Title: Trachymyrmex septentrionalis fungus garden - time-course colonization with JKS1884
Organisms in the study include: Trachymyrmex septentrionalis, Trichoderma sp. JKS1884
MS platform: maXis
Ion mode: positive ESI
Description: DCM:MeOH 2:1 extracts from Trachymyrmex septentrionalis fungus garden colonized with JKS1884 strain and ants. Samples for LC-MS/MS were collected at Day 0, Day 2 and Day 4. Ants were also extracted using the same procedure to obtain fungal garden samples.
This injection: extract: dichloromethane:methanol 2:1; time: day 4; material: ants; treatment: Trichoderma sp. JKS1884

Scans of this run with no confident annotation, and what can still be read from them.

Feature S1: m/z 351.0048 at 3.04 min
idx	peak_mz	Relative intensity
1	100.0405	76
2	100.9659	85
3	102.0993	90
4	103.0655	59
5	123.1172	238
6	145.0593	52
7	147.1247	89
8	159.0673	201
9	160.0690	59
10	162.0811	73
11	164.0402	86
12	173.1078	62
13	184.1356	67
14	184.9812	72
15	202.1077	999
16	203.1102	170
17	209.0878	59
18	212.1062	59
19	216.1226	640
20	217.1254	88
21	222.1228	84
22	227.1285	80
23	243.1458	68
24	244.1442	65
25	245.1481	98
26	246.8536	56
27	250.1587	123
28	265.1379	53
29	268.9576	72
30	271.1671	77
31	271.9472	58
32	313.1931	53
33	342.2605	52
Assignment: Small ions: 147.1247 C5H15N4O+, 123.1172 C9H15+, 100.0405 C4H6NO2+.

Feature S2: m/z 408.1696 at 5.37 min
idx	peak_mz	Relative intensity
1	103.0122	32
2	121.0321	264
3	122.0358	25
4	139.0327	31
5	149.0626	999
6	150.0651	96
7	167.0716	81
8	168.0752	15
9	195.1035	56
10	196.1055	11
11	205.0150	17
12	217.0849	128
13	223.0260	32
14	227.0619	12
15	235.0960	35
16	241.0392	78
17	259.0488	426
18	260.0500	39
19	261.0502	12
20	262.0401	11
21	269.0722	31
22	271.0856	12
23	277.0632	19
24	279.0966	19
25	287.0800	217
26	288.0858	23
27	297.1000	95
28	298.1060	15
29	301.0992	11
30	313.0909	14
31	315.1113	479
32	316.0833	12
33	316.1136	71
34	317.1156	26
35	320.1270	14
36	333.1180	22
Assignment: Unassigned.

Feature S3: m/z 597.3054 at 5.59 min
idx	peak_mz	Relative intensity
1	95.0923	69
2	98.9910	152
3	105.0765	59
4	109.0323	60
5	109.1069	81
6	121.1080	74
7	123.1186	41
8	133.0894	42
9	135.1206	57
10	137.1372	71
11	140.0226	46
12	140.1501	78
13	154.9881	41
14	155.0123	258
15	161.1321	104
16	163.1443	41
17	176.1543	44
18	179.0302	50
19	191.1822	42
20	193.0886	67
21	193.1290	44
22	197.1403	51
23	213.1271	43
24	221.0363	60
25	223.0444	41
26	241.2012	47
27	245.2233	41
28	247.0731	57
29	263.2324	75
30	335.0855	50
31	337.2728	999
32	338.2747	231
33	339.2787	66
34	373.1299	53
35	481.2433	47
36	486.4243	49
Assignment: Ion formula probably C27H50O12P+. This scan alone may not settle the call.

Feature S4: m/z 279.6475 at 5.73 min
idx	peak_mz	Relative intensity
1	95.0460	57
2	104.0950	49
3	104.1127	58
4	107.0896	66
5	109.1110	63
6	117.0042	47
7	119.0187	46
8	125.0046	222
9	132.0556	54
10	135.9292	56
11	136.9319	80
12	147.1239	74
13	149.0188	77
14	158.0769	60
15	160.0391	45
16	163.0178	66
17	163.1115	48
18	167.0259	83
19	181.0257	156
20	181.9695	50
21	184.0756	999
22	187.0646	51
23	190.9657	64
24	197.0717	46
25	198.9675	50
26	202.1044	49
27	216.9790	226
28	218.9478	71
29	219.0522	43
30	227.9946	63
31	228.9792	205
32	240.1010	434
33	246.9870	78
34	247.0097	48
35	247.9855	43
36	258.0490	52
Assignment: No confident match or formula.

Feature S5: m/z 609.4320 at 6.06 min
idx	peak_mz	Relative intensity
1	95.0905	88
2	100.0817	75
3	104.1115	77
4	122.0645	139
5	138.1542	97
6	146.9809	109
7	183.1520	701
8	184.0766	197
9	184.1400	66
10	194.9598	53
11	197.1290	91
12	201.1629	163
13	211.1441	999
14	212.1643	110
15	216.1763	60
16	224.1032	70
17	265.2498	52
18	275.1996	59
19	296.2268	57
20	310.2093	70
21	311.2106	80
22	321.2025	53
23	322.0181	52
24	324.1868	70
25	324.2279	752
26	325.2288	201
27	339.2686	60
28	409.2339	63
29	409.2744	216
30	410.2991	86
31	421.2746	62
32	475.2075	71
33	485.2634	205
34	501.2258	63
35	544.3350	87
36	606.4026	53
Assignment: Ion formula probably C31H57N6O6+. (p = 0.56).
Peak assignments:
m/z 146.9809 C3HNO6+•
m/z 184.0766 C12H10NO+
m/z 197.1290 C10H17N2O2+
m/z 216.1763 C15H22N+
m/z 224.1032 C10H14N3O3+
m/z 310.2093 C11H28N5O5+
m/z 321.2025 C14H29N2O6+
m/z 409.2339 C21H33N2O6+
m/z 409.2744 C22H37N2O5+
m/z 410.2991 C17H40N5O6+
Structure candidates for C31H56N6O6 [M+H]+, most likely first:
CCC(C)C(NC(=O)C1CCCN1)C(=O)NC(CC(C)C)C(=O)NC(C)(C)C(=O)N1CCCC1C(=O)NC(CO)C(C)C (32%)
not listed (68%)

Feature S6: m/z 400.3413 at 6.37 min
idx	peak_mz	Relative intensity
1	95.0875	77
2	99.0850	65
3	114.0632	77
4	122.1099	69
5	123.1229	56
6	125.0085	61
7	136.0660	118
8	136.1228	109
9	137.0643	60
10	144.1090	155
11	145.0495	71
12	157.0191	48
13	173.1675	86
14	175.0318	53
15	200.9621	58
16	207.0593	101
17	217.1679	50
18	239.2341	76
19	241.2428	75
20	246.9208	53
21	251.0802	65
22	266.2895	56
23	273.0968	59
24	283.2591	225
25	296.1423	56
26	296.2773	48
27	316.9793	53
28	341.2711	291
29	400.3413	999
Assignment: Ion formula C23H46NO4+; adduct and structure open.

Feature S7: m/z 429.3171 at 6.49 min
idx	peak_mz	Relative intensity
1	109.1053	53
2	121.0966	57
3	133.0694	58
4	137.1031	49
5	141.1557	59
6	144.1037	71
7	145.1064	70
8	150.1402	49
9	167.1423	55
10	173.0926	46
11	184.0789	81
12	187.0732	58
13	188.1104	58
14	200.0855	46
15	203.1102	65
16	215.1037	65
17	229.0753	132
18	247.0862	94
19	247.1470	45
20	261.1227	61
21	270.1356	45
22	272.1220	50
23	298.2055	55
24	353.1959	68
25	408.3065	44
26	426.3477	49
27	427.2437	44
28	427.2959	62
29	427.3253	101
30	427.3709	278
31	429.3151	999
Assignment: Small ions: 173.0926 C7H13N2O3+, 144.1037 C7H14NO2+.

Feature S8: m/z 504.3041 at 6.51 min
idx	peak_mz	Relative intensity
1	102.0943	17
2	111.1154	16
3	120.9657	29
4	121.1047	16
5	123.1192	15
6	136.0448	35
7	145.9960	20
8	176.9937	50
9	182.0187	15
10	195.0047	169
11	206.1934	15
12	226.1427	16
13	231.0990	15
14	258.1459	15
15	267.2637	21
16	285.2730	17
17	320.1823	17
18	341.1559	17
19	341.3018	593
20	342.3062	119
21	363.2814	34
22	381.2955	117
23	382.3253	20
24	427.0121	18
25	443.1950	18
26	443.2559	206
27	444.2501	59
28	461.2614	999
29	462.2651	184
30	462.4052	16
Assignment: Ion formula C23H48NNaO7P+; adduct and structure open. This scan alone may not settle the call.

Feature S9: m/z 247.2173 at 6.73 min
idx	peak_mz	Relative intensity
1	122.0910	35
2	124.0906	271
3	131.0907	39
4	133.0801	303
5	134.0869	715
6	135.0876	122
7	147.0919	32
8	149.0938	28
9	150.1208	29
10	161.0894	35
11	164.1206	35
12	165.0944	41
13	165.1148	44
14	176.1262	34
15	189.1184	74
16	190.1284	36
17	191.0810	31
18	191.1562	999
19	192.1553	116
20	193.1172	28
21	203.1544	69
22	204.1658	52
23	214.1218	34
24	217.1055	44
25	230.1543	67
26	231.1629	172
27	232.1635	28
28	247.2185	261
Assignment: C16H27N2+; most likely C16H26N2 as [M+H]+. No structure assigned.

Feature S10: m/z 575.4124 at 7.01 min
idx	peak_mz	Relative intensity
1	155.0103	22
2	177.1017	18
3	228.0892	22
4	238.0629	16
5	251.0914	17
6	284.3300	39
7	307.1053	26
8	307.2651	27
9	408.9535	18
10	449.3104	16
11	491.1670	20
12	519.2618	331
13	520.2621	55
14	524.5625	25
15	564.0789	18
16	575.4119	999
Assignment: Ion formula probably C29H60NaO9+. This ion alone may not settle the call.

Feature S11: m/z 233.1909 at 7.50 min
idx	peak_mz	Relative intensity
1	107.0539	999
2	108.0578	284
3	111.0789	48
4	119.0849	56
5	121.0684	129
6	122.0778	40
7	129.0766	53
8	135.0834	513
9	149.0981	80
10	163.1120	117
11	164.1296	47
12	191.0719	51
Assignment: Ion formula probably C16H25O+. The call may need more than this one scan. Some main peaks are unassigned, so the spectrum may be mixed.

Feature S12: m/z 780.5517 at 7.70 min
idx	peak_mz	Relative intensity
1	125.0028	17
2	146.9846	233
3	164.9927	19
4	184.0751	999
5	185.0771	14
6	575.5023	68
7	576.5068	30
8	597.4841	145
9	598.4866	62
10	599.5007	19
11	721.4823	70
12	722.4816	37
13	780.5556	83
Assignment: Ion formula probably C42H80NNaO8P+. Class: Glycerophospholipids. (p = 0.62).
Peak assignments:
m/z 146.9846 C4H4O4P+
m/z 575.5023 C35H68NaO4+
m/z 721.4823 C39H71NaO8P+
m/z 780.5556 C42H80NNaO8P+ (precursor)

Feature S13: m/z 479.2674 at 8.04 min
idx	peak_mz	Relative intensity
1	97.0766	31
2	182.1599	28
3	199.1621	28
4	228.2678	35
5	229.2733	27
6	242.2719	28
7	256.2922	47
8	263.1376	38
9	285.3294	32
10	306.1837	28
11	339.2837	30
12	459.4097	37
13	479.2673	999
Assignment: Ion formula probably C28H41NaO3P+. This ion alone may not settle the call.

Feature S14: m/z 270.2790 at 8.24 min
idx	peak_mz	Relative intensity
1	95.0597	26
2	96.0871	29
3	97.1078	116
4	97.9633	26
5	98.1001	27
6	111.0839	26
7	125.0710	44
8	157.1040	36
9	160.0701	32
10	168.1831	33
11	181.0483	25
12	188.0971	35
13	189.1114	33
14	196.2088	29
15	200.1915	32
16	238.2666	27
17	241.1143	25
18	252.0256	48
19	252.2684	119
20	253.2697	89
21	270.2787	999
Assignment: Ion formula probably C17H36NO+.

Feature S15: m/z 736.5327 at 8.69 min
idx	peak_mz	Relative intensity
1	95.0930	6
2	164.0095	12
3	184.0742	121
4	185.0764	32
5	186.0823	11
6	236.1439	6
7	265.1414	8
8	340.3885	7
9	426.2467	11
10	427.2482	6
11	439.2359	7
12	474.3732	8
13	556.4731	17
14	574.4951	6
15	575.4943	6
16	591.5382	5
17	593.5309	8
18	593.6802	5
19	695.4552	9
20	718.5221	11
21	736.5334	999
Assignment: C42H75NO7P+; most likely C42H74NO7P as [M+H]+. No structure assigned. Class: Glycerophospholipids. (p = 0.75).
Peak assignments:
m/z 184.0742 C5H15NO4P+
m/z 236.1439 C17H18N+
m/z 474.3732 C26H53NO4P+
m/z 556.4731 C36H62NO3+
m/z 574.4951 C33H69NO4P+
m/z 591.5382 C38H71O4+
m/z 593.5309 C41H69O2+
m/z 718.5221 C42H73NO6P+
m/z 736.5334 C42H75NO7P+ (precursor)

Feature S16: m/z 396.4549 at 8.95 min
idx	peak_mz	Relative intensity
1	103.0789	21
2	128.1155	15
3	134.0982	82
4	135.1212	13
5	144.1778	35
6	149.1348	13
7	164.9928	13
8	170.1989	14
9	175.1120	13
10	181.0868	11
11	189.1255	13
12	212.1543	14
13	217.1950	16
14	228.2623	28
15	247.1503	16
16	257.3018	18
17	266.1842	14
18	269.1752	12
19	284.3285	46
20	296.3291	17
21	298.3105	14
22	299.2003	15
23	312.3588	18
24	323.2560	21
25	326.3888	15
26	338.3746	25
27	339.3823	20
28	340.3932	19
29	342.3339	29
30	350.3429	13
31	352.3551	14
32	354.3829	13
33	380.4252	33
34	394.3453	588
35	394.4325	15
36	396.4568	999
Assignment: Ion formula probably C27H58N+. This scan alone may not settle the call.
